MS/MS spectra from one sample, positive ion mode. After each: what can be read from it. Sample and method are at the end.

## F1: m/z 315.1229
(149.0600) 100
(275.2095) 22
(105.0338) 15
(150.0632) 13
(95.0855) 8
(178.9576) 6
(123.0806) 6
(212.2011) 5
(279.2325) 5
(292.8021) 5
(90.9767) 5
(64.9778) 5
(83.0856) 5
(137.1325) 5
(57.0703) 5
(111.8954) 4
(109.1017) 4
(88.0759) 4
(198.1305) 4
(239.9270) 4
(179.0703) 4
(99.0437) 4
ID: [M+H]+ of C18H18O5; best candidate, uncertain: Diethylene glycol dibenzoate, O=C(OCCOCCOC(=O)c1ccccc1)c1ccccc1. A better scan would help confirm this. Retention time: 5.0 min.
Peak formulas, by exact mass: 179.0703 C10H11O3+; 149.0600 C9H9O2+; 123.0806 C8H11O+; 109.1017 C8H13+; 105.0338 C7H5O+; 99.0437 C5H7O2+; 95.0855 C7H11+; 83.0856 C6H11+; 57.0703 C4H9+
Candidates for C18H18O5 [M+H]+, with the chance of each: 0.57 Diethylene glycol dibenzoate, O=C(OCCOCCOC(=O)c1ccccc1)c1ccccc1; 0.43 not listed

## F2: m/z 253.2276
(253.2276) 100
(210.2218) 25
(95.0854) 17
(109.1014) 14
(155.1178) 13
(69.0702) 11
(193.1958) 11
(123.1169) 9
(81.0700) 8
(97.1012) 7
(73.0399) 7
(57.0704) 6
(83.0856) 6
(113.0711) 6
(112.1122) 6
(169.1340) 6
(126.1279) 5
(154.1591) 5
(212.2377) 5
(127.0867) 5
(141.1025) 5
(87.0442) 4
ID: Ion formula probably C15H29N2O+. Retention time: 5.0 min.
Peak formulas, by exact mass: 253.2276 precursor; 210.2218 C14H28N+ (loss of HNCO); 193.1958 C14H25+ (loss of CH4N2O); 169.1340 C9H17N2O+ (loss of C6H12); 155.1178 C8H15N2O+ (loss of C7H14); 154.1591 C10H20N+ (loss of C5H9NO); 141.1025 C7H13N2O+; 127.0867 C6H11N2O+; 126.1279 C8H16N+; 123.1169 C9H15+; 113.0711 C5H9N2O+; 112.1122 C7H14N+; 109.1014 C8H13+; 97.1012 C7H13+; 95.0854 C7H11+; 83.0856 C6H11+; 81.0700 C6H9+; 73.0399 C2H5N2O+; 69.0702 C5H9+; 57.0704 C4H9+

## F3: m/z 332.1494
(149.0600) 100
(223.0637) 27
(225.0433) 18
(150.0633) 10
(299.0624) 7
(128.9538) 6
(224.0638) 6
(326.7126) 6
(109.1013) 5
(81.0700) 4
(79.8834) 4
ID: Ion formula probably C18H22NO5+. A better scan would help confirm this. Retention time: 5.0 min.
Peak formulas, by exact mass: 149.0600 C9H9O2+; 109.1013 C8H13+; 81.0700 C6H9+

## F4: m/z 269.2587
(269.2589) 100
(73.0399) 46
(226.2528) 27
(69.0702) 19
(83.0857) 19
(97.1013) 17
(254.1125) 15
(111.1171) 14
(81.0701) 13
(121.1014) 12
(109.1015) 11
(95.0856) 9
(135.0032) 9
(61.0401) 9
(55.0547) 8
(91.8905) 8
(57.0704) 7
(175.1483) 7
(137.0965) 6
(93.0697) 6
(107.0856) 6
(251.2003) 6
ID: Ion formula probably C16H33N2O+. A better scan would help confirm this. Retention time: 5.0 min.
Peak formulas, by exact mass: 269.2589 precursor; 226.2528 C15H32N+ (loss of HNCO); 137.0965 C9H13O+; 121.1014 C9H13+; 111.1171 C8H15+; 109.1015 C8H13+; 107.0856 C8H11+; 97.1013 C7H13+; 95.0856 C7H11+; 93.0697 C7H9+; 83.0857 C6H11+; 81.0701 C6H9+; 73.0399 C2H5N2O+; 69.0702 C5H9+; 57.0704 C4H9+; 55.0547 C4H7+

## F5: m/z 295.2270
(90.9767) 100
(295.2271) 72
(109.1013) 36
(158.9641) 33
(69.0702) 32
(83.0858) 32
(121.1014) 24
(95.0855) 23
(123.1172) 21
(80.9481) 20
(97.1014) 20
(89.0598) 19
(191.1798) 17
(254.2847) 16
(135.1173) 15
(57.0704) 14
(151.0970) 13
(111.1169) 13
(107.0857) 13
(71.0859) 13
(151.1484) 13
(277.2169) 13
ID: The ion is C18H31O3+. Retention time: 5.1 min.
Peak formulas, by exact mass: 295.2271 precursor; 277.2169 C18H29O2+ (loss of H2O); 191.1798 C14H23+; 151.1484 C11H19+; 135.1173 C10H15+; 123.1172 C9H15+; 121.1014 C9H13+; 111.1169 C8H15+; 109.1013 C8H13+; 107.0857 C8H11+; 97.1014 C7H13+; 95.0855 C7H11+; 83.0858 C6H11+; 71.0859 C5H11+; 69.0702 C5H9+; 57.0704 C4H9+

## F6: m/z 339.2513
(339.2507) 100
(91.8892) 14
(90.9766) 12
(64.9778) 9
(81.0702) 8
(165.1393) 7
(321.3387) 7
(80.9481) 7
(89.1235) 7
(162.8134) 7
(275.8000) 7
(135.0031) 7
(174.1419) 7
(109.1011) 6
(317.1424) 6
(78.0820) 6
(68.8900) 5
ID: Ion formula probably C18H36NaO4+. Another ion of the same compound would help confirm this. Retention time: 5.1 min.

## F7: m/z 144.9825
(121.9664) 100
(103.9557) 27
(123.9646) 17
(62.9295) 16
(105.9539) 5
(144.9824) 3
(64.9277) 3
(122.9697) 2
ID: Likely inorganic or metal-containing ion. Retention time: 5.1 min.

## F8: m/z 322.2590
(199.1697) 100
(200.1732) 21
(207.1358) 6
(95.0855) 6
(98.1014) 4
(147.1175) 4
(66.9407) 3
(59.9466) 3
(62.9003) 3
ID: Ion C16H36NO5+, likely [M+NH4]+ of C16H32O5; structure open. Some main peaks are unassigned, so the spectrum may be mixed. Retention time: 5.1 min.

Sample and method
Sample: a blank or control run
